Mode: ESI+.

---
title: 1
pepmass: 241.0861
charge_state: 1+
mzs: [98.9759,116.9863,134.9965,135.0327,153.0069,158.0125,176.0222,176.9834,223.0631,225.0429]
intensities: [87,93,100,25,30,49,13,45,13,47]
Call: Likely calcium adduct ion: CaC9H17N2O3+. Estimated probability 0.76. The spectrum may be mixed. tR 4.8 min.

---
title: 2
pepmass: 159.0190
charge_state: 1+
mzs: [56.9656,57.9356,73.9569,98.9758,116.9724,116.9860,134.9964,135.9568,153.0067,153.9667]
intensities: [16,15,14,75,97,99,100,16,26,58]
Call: Likely inorganic or metal-containing ion. Estimated probability 0.80. tR 4.8 min.

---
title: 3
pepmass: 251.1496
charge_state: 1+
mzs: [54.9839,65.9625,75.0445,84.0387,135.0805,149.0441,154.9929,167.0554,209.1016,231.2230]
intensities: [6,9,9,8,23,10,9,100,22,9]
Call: Likely siloxane background ion. This scan alone may not settle the call. Estimated probability 0.93. The spectrum may be mixed. tR 4.8 min.

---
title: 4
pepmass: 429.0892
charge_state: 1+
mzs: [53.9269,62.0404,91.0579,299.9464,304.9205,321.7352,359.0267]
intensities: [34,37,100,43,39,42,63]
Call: Likely siloxane background ion. This scan alone may not settle the call. Estimated probability 0.93. tR 4.8 min.

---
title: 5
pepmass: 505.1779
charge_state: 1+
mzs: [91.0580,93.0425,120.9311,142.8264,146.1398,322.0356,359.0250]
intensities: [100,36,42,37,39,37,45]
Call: Likely siloxane background ion. This scan alone may not settle the call. Estimated probability 0.93. tR 4.8 min.

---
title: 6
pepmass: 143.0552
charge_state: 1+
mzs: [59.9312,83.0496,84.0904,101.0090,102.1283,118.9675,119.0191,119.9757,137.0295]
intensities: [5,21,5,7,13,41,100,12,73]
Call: Likely magnesium adduct ion: MgC5H11O3+. Estimated probability 0.75. tR 4.8 min.

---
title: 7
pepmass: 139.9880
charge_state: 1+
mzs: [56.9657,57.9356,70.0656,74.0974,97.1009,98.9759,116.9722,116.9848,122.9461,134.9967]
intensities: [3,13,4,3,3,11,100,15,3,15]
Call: Likely inorganic or metal-containing ion. This scan alone may not settle the call. Estimated probability 0.78. tR 4.8 min.

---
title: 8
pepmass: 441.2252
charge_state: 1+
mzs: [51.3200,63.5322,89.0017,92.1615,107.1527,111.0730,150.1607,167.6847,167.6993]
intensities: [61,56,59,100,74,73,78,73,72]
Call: Ion formula probably C24H34NaO6+. This ion alone may not settle the call. Much of the strong signal is not assigned to this ion. tR 4.8 min.

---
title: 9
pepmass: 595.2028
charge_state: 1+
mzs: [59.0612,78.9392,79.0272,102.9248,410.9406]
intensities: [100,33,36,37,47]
ann: ["C2H7N2+",null,"C2H4N2Na+",null,null]
Call: Ion formula probably C28H28N8NaO6+. Estimated probability 0.60. tR 4.8 min.

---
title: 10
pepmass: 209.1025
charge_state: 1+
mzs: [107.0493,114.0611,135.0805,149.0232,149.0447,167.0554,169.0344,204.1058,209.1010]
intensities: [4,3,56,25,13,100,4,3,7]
ann: [null,null,null,null,"C5H9O5+ (loss of C3H8O)","C5H11O6+ (loss of C3H6)",null,null,"C8H17O6+ precursor"]
Call: Ion formula probably C8H17O6+. Estimated probability 0.56. The spectrum may be mixed. tR 4.8 min.
Ranked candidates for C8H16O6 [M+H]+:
- propan-2-yl (2S,3R,4R)-2,3,4,5-tetrahydroxypentanoate, CC(C)OC(=O)C(O)C(O)C(O)CO, p=19%
- something else, p=81%

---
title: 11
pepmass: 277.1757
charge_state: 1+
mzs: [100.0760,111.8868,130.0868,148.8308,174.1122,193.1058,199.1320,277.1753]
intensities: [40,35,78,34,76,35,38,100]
ann: ["C5H10NO+",null,"C6H12NO2+",null,"C8H16NO3+",null,null,"C12H25N2O5+ precursor"]
Call: Ion formula probably C12H25N2O5+. This scan alone may not settle the call. Estimated probability 0.87. tR 4.8 min.
Ranked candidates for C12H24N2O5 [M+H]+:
- COC(=O)CCNCCN(CCO)CCC(=O)OC, p=11%
- something else, p=89%

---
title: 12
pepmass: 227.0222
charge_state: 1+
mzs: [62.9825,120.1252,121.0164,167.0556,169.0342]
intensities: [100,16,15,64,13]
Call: Likely siloxane background ion. This scan alone may not settle the call. Estimated probability 0.93. The spectrum may be mixed. tR 4.9 min.

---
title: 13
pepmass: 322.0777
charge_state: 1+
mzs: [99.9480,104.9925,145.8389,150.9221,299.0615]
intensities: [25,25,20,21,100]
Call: Likely siloxane background ion. This scan alone may not settle the call. Estimated probability 0.93. tR 4.9 min.

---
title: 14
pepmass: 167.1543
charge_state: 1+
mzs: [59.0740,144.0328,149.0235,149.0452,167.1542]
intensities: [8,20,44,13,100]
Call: Ion formula probably C10H19N2+. The spectrum may be mixed. tR 4.9 min.

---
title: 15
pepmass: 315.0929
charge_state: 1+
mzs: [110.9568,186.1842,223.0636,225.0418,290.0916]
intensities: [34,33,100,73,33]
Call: Likely siloxane background ion. This scan alone may not settle the call. Estimated probability 0.93. tR 4.9 min.

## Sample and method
Organism: Homo sapiens
Mass spectrometer: Thermo Scientific Q Exactive Orbitrap
Sample metadata: time: 12 months after transplantation; method: lipidomics positive mode; material: cerebrospinal fluid; treatment: intracerebroventricular transplantation of allogeneic neural stem cells; clinical group: secondary progressive multiple sclerosis; time group: FU12
Data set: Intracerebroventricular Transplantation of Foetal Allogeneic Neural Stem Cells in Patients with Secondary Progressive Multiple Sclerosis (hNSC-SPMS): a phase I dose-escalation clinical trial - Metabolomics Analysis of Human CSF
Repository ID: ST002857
